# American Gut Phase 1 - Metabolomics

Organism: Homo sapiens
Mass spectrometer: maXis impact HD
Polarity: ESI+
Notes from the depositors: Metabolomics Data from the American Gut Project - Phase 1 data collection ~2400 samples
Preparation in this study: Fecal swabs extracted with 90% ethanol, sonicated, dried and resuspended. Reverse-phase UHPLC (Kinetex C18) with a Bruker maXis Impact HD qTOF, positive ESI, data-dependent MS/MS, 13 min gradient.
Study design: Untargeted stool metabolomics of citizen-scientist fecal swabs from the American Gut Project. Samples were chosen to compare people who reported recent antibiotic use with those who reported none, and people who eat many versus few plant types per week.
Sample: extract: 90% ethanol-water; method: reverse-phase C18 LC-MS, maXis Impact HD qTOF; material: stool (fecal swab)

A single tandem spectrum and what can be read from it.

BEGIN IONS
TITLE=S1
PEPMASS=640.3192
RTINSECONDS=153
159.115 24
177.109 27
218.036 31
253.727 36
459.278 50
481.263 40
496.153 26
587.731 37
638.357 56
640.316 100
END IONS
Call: Fragments with one fitting formula: 159.115 C12H15+.
